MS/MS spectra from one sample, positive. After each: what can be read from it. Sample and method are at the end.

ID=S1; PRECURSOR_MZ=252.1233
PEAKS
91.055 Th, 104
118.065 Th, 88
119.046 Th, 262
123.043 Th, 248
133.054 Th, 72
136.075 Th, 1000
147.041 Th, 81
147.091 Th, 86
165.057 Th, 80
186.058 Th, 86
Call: C13H18NO4+; most likely C13H17NO4 as [M+H]+. No structure assigned. A better scan would help confirm this. Eluted at 2.7 min.
Chance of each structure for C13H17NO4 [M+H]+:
Tyr-C4:0, CCCC(=O)NC(Cc1ccc(O)cc1)C(=O)O (0.14)
CCOC(=O)C(Cc1ccc(O)cc1)NC(C)=O (0.12)
CC(C)C(=O)NC(Cc1ccc(O)cc1)C(=O)O (0.09)
methyl 3-(4-hydroxyphenyl)-2-(propanoylamino)propanoate, CCC(=O)NC(Cc1ccc(O)cc1)C(=O)OC (0.05)
other (0.60)
Fragment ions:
136.075 = C8H10NO+
123.043 = C7H7O2+
118.065 = C8H8N+

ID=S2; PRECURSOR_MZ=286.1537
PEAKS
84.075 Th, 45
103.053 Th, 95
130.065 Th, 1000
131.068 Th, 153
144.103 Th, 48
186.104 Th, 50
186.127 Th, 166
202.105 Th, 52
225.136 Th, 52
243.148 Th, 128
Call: Ion formula probably C16H20N3O2+. A better scan would help confirm this. Eluted at 3.3 min.
Fragment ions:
186.127 = C13H16N+
144.103 = C7H14NO2+
130.065 = C9H8N+
103.053 = C8H7+

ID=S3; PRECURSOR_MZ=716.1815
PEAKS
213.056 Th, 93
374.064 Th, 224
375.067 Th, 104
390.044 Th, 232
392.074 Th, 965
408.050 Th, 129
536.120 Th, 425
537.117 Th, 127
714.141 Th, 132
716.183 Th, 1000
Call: Precursor loses C6H12O6 to 536.120. No formula scored well. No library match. Eluted at 3.4 min.

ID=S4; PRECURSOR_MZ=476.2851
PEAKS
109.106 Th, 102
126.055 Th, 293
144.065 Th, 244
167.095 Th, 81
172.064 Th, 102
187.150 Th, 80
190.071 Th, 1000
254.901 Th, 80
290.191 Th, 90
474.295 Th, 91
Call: Ion formula probably C23H42NO9+. Eluted at 4.2 min.
Fragment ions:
190.071 = C7H12NO5+
144.065 = C6H10NO3+
126.055 = C6H8NO2+

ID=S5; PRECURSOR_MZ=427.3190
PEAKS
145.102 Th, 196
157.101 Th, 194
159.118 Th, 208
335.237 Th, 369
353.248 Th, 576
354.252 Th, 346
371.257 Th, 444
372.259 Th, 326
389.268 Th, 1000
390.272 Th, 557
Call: Precursor loses C4H8 to 371.257. Small ions: 157.101 C12H13+. No formula scored well. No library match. Eluted at 5.2 min.

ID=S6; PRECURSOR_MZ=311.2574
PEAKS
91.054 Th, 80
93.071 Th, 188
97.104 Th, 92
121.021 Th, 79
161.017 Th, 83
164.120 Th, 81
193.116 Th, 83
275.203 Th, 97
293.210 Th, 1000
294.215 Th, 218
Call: Ion formula probably C19H35O3+. A better scan would help confirm this. Much of the strong signal is not assigned to this ion. Eluted at 6.2 min.

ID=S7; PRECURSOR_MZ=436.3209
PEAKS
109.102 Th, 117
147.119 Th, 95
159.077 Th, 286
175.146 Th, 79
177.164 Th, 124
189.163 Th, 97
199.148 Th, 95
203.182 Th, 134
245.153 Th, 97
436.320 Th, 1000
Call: No formula scored well. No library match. Eluted at 6.6 min.

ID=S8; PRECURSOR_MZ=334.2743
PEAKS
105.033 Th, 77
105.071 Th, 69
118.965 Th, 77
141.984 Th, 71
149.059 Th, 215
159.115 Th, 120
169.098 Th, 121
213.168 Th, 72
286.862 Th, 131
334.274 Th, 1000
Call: Ion formula probably C21H36NO2+. A better scan would help confirm this. Eluted at 6.7 min.

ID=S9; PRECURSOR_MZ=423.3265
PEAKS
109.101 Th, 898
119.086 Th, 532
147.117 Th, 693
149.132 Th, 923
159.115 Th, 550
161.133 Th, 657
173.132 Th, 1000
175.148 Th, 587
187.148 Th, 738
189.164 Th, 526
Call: Ion formula probably C29H43O2+. A better scan would help confirm this. Eluted at 7.3 min.
Fragment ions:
189.164 = C14H21+
187.148 = C14H19+
175.148 = C13H19+
173.132 = C13H17+
161.133 = C12H17+
149.132 = C11H17+
147.117 = C11H15+
109.101 = C8H13+

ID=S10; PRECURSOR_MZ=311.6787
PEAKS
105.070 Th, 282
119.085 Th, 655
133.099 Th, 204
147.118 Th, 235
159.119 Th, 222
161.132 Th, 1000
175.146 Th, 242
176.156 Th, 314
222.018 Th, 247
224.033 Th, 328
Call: Small ions: 105.070 C8H9+. No formula scored well. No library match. Eluted at 7.7 min.

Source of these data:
Species: Mus musculus
MS platform: impact
Material: caecum tissue
Extract: methanol-water (1:1)
Method: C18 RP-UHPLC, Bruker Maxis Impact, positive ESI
Health: healthy
Project: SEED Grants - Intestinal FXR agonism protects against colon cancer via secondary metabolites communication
